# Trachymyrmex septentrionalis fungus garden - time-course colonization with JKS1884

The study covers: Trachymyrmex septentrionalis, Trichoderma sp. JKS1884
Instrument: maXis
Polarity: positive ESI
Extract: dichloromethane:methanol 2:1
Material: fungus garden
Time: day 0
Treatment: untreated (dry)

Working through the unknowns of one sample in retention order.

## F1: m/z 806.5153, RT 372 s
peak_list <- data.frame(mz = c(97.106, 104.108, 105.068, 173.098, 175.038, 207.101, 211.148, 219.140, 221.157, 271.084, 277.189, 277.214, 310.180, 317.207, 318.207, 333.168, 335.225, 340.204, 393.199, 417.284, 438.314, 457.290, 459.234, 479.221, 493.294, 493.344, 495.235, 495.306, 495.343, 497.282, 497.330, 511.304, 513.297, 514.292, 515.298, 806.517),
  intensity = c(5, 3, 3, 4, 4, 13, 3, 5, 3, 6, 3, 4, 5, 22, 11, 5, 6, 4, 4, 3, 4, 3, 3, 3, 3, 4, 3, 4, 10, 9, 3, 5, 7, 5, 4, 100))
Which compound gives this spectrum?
By mass alone: 104.108 C5H14NO+.

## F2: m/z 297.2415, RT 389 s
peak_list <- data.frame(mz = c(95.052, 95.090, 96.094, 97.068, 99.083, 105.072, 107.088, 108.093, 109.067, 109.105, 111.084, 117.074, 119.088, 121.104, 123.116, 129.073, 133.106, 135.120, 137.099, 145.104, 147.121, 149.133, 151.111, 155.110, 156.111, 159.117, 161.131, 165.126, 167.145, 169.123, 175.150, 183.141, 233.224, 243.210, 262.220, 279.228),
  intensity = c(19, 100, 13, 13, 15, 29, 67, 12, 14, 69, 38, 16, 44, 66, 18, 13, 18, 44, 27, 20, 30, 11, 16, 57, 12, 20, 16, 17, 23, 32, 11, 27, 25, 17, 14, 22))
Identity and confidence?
Composition C18H33O3+; not identified further. This scan alone may not settle the call. Much of the strong signal is not assigned to this ion.

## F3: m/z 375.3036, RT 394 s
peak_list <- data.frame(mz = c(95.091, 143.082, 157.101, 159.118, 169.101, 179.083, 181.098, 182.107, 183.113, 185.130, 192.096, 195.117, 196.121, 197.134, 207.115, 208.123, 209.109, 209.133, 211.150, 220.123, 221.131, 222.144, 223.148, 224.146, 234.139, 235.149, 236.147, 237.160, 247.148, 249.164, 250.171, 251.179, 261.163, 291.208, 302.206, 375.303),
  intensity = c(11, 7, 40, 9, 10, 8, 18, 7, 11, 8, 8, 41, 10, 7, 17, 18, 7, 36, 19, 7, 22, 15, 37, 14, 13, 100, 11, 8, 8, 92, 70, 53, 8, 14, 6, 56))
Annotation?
By mass alone: 159.118 C12H15+, 157.101 C12H13+. Ranked ion formulas (unconfirmed): C20H43N2O2S+, score 0.32.

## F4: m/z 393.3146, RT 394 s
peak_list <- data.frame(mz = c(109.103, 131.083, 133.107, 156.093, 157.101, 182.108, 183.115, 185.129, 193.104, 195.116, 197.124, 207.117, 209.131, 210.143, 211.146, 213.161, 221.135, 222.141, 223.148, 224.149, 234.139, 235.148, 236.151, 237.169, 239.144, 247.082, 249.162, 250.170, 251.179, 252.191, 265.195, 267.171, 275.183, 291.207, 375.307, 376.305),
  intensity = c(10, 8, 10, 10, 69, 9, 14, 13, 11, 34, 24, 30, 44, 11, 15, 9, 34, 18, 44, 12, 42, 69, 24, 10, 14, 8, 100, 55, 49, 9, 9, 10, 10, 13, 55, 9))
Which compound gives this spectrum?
Tentative composition C28H41O+. The call may need more than this one scan.

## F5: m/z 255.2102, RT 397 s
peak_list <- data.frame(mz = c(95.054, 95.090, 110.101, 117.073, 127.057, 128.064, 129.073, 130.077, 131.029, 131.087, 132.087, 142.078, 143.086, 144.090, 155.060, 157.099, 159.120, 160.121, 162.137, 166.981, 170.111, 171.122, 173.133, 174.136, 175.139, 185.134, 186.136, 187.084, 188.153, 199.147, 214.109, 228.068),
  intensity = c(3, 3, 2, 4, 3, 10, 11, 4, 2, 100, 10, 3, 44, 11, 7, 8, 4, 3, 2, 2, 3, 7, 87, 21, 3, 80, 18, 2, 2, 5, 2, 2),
  ann = c(NA, NA, NA, NA, NA, NA, NA, NA, NA, NA, NA, NA, "C11H11+ (C8H16 lost)", NA, NA, NA, NA, NA, NA, NA, NA, NA, "C13H17+ (C6H10 lost)", NA, NA, "C14H17+ (C5H10 lost)", NA, NA, NA, NA, NA, NA))
Best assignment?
Tentative composition C19H27+. Possibly formed in the source.

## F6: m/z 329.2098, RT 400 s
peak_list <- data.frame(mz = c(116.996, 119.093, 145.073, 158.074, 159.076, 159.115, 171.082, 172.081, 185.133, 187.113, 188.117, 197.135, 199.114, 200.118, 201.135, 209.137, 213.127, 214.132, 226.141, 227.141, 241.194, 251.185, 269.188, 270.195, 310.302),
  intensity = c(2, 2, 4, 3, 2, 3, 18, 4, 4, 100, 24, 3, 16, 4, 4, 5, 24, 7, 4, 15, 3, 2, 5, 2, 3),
  ann = c(NA, NA, NA, NA, NA, NA, "C12H11O+ (C9H18O2 lost)", NA, NA, "C13H15O+ (C8H14O2 lost)", NA, NA, "C14H15O+ (C7H14O2 lost)", NA, NA, NA, NA, NA, NA, NA, NA, NA, NA, NA, NA))
What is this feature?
Ion C21H29O3+, likely [M+H]+ of C21H28O3; structure open. This scan alone may not settle the call.
Possible structures (probability): methyl 7-oxodehydroabietate, COC(=O)C1(C)CCCC2(C)c3ccc(C(C)C)cc3C(=O)CC12 as [M+H]+ 0.27 | COC(=O)C1(C)CCCC2(C)c3cc(OC)c(C(C)O)cc3CCC12 as [M+H-H2O]+ 0.03 | CCC1(C(=O)O)CCCC2(C)c3ccc(C(C)C)cc3C(=O)CC12 as [M+H]+ 0.03 | not listed 0.67

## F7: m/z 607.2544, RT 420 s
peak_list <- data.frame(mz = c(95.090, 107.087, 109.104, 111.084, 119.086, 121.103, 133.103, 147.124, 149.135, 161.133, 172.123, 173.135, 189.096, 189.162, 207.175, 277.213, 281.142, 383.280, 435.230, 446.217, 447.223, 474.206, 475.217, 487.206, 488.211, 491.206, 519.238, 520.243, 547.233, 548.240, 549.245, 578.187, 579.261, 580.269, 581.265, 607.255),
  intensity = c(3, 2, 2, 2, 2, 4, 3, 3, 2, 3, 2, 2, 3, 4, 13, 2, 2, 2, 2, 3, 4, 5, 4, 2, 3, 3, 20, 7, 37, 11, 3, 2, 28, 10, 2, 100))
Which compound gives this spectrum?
Mass differences fit CO to 579.261, C5H8O4 to 475.217. By mass alone: 161.133 C12H17+, 147.124 C5H15N4O+, 133.103 C10H13+, 119.086 C9H11+.

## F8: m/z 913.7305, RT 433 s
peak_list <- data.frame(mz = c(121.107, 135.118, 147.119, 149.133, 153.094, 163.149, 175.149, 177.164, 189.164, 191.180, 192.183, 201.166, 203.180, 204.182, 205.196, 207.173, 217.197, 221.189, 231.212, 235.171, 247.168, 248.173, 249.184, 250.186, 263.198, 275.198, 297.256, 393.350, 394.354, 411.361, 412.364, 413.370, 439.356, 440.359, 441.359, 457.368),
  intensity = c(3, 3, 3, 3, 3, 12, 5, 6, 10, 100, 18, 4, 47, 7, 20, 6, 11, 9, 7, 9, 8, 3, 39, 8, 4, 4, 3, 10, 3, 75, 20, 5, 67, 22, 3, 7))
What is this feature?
Composition C60H97O6+; not identified further.

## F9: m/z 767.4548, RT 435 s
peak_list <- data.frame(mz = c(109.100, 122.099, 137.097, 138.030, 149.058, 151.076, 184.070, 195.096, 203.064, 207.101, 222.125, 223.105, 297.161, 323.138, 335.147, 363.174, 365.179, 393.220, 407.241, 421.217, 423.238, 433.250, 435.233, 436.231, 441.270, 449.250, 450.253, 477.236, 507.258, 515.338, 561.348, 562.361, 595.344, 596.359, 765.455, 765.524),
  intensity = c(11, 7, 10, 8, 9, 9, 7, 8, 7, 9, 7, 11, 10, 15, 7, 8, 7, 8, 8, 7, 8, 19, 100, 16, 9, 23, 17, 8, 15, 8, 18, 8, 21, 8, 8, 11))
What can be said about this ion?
By mass alone: 138.030 C5H4N3O2+.

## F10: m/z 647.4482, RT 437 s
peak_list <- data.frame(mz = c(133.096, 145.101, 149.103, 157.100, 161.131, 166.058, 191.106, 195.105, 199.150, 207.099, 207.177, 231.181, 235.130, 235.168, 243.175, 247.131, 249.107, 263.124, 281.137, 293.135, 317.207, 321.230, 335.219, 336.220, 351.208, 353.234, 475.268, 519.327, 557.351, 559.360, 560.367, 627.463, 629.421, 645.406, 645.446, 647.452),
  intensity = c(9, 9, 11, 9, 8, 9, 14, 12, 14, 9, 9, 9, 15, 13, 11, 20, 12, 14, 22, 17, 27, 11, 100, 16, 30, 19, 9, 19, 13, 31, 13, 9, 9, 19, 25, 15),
  ann = c(NA, NA, NA, NA, NA, NA, "C10H16NaO2+", NA, "C15H19+", NA, NA, NA, NA, "C13H24NaO2+", "C17H23O+", "C13H20NaO3+", NA, NA, "C13H22NaO5+", NA, NA, "C16H33O6+", "C18H32NaO4+", NA, NA, NA, "C25H40NaO7+ (C11H24O lost)", NA, NA, "C31H52NaO7+ (C5H12O lost)", NA, NA, NA, NA, NA, NA))
Annotation?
Tentative composition C36H64NaO8+.

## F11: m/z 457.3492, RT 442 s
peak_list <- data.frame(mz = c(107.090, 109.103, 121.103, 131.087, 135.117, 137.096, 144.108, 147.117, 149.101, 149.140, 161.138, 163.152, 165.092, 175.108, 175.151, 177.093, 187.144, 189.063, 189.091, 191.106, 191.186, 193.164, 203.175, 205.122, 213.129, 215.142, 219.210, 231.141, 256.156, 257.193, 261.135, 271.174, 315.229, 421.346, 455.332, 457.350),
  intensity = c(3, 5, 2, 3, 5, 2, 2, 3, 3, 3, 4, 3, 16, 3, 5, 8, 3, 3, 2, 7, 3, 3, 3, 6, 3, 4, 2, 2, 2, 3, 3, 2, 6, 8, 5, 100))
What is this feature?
By mass alone: 149.140 C5H17N4O+, 131.087 C10H11+.

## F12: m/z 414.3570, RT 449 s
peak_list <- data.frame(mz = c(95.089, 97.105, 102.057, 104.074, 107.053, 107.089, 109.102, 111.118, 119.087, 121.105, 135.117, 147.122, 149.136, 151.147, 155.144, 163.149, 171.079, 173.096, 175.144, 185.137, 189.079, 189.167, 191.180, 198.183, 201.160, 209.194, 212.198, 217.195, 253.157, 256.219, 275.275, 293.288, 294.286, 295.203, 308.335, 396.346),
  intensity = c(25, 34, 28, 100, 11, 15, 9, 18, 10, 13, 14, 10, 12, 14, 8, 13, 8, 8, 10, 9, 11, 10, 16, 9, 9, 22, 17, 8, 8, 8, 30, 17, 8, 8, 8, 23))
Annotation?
Composition C24H48NO4+; not identified further. Much of the strong signal is not assigned to this ion.

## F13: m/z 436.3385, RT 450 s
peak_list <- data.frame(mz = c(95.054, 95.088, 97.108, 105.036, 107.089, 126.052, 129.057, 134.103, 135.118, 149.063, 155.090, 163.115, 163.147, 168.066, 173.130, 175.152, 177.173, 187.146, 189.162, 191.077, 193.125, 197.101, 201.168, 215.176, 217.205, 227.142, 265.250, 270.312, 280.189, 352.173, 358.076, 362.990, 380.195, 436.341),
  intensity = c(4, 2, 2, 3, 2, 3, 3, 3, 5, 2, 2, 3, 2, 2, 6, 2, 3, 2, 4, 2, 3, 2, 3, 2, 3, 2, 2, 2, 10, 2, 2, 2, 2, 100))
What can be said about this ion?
Tentative composition C24H47NNaO4+. This ion alone may not settle the call.

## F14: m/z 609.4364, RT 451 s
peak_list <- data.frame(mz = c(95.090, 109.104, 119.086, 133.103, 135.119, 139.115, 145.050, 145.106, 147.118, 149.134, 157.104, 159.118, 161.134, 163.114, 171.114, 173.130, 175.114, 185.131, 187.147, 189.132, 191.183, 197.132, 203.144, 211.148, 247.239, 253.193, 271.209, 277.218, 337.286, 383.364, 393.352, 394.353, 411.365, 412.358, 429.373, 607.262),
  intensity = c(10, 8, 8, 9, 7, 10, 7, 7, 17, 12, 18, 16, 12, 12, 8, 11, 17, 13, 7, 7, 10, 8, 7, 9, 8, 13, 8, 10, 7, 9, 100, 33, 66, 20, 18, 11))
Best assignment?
Tentative composition C35H61O8+.

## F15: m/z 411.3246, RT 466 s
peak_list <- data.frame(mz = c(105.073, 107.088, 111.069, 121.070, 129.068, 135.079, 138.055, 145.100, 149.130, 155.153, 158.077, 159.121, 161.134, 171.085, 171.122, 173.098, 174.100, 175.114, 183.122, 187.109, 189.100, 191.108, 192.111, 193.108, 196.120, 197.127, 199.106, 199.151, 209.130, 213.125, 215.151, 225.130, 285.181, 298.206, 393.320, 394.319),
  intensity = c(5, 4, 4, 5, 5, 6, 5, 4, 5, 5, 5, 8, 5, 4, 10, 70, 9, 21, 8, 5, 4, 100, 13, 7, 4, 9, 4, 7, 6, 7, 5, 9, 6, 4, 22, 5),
  ann = c(NA, NA, NA, NA, NA, NA, NA, NA, NA, NA, NA, NA, "C12H17+", NA, NA, "C12H13O+", NA, "C12H15O+", NA, NA, NA, "C12H15O2+", NA, NA, NA, NA, NA, NA, NA, NA, NA, "C16H17O+ (C12H26O lost)", NA, NA, "C28H41O+ (H2O lost)", NA))
Best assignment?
Composition C28H43O2+; not identified further. This scan alone may not settle the call.
Possible structures (probability): Ergosterol peroxide, CC(C)C(C)C=CC(C)C1CCC2C1(C)CCC1C23C=CC2(CC(O)CCC12C)OO3 as [M+H-H2O]+ 0.30 | (6alpha,22E)-6-Hydroxy-4,7,22-ergostatrien-3-one, CC(C)C(C)C=CC(C)C1CCC2C3=CC(O)C4=CC(=O)CCC4(C)C3CCC21C as [M+H]+ 0.06 | cyathisterone, CC(C)C(C)C=CC(C)C1CCC2C3=CC(=O)C4CC(=O)CCC4(C)C3CCC21C as [M+H]+ 0.05 | not listed 0.59

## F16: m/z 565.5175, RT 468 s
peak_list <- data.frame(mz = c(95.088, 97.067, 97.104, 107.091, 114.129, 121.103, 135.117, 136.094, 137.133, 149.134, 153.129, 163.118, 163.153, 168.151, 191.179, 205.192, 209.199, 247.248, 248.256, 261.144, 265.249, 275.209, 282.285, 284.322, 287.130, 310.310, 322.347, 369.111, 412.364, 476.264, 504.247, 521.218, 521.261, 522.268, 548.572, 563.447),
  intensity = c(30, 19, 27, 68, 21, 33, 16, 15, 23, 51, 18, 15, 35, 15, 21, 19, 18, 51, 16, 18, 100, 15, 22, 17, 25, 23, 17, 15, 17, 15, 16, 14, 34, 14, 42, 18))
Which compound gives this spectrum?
Tentative composition C36H69O4+.
